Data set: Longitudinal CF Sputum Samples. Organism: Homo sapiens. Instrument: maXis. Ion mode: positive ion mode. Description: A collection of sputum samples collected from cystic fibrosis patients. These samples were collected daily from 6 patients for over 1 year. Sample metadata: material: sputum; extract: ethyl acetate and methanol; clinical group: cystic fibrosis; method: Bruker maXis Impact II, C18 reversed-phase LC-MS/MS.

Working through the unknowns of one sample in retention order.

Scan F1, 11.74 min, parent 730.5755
95.0826 74
123.0359 90
137.0560 83
184.0731 999 C5H15NO4P+
193.0832 71
195.0978 61
223.0933 75
237.1077 90
255.1227 140
308.2981 82
329.1618 62
337.2742 187 C21H37O3+
338.2768 76
339.2911 265 C24H37N+•
340.2956 99
341.1606 70
369.1905 61
385.1829 67
Call: Tentative composition C41H81NO7P+. Class: Glycerophospholipids. (p = 0.69)

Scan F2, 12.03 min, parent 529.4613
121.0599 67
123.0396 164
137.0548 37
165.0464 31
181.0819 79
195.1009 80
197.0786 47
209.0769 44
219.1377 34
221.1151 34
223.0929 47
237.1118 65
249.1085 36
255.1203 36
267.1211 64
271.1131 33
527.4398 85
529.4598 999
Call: The ion is C33H62NaO3+. This ion alone may not settle the call.

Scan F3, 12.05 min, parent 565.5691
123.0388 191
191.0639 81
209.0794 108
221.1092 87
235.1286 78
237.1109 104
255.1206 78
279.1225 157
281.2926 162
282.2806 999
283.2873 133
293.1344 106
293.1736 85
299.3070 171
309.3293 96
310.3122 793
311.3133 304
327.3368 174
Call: Tentative composition C36H73N2O2+.

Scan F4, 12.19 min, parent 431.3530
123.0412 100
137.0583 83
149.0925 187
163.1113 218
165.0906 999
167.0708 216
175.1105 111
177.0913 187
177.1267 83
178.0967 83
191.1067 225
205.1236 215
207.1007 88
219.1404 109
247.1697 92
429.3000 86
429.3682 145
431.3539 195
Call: Candidate ion formulas, none certain: C28H47O3+, score 0.66. Under C28H47O3+: main product ions: 247.1697 C16H23O2+, 207.1007 C12H15O3+, 191.1067 C12H15O2+, 177.1267 C12H17O+, 177.0913 C11H13O2+, 175.1105 C12H15O+, 167.0708 C9H11O3+, 165.0906 C10H13O2+, 163.1113 C11H15O+, 137.0583 C8H9O2+.

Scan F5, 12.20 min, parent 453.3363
121.0609 101
123.0396 233
137.0575 54 C6H10NaO2+
165.0511 52 C7H10NaO3+
181.0807 63
187.0362 999 C9H8NaO3+
188.0406 83
193.0845 89 C11H13O3+
207.0999 73 C12H15O3+
209.0785 134
221.1203 69
223.0946 110
251.1245 70
253.1075 57
267.1197 71
325.1597 60
451.2642 52
453.3397 56
Call: Tentative composition C28H46NaO3+. (p = 0.59).
Candidates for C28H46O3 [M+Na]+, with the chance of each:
Cc1cc(O)c(C=O)c2c1OC(C)(CCCC(C)CCCC(C)CCCC(C)C)CC2: 0.11
CC(=CCC1=C(O)C(C)=C(C)C(=O)C1=O)CCCC(C)CCCC(C)CCCC(C)C: 0.06
Cc1c(O)cc2c(c1C)OC(C)(CCCC(C)CCCC(C)CCCC(C)C)CC2=O: 0.05
CC(=O)c1c(O)ccc2c1OC(C)(CCCC(C)CCCC(C)CCCC(C)C)CC2: 0.05
Cc1c(O)cc2c(c1C=O)OC(C)(CCCC(C)CCCC(C)CCCC(C)C)CC2: 0.05
none of these: 0.68

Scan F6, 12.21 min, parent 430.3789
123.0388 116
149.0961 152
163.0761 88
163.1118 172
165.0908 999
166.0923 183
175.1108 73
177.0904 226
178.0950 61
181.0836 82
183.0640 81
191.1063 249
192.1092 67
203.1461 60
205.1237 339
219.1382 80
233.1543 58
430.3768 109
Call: Tentative composition C29H49O2+. What was isolated is the M+1 isotope of that ion. (p = 0.82)

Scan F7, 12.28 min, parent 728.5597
121.1013 104 C9H13+
123.0400 302
137.0560 182
165.0504 134
181.0841 250
184.0741 507 C12H10NO+
195.1024 117
237.1127 196 C13H17O4+
251.1274 105 C14H19O4+
255.1194 188
269.1412 105 C17H19NO2+•
307.3004 184 C21H39O+
311.1486 115
337.2732 207 C21H37O3+
338.2764 110
339.2924 999 C24H37N+•
340.2947 184
585.5230 150 C39H69O3+
Call: Tentative composition C41H79NO7P+. Class: Glycerophospholipids. (p = 0.59)

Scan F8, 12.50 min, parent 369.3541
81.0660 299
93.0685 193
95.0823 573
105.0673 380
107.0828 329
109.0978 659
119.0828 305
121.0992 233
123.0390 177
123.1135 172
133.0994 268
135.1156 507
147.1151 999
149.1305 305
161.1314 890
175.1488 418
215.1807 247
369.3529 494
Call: The ion is C27H45+. A better scan would help confirm this. Some main peaks are unassigned, so the spectrum may be mixed.

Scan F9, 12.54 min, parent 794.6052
123.0393 105
179.0682 57
179.1041 52
181.0841 80
183.0655 48 C9H11O4+
184.0730 999 C5H15NO4P+
185.0776 64
193.0831 69
195.0983 56
197.0824 100 C13H11NO+•
207.0985 50
209.0794 60 C11H13O4+
267.1234 59
325.1690 58
379.1692 53
425.2163 55
439.1736 49
605.5541 81
Call: Ion C46H85NO7P+, likely [M+H]+ of C46H84NO7P; structure open. Class: Glycerophospholipids. (p = 0.76)

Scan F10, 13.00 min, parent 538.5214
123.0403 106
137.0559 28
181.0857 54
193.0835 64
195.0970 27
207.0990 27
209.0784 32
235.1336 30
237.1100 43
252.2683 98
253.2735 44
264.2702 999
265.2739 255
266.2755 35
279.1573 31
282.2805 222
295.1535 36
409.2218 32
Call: The ion is C34H68NO3+. A better scan would help confirm this.

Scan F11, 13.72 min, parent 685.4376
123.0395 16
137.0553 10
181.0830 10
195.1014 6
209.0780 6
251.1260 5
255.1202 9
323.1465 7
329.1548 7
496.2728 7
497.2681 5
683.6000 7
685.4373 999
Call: The ion is C42H63NaO4P+. This ion alone may not settle the call.

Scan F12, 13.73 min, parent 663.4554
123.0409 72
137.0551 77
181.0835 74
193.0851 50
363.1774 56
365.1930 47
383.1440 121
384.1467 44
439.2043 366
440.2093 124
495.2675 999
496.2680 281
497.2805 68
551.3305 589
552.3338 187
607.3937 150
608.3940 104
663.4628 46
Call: Tentatively Tris(2,4-di-tert-butylphenyl)phosphate, CC(C)(C)c1ccc(OP(=O)(Oc2ccc(C(C)(C)C)cc2C(C)(C)C)Oc2ccc(C(C)(C)C)cc2C(C)(C)C)c(C(C)(C)C)c1 (C42H63O4P, [M+H]+).

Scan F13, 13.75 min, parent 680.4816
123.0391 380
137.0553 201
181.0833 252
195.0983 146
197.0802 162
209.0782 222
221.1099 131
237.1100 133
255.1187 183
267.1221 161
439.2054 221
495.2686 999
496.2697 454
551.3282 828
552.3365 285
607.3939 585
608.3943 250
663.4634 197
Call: Tentative composition C42H67NO4P+. A better scan would help confirm this.
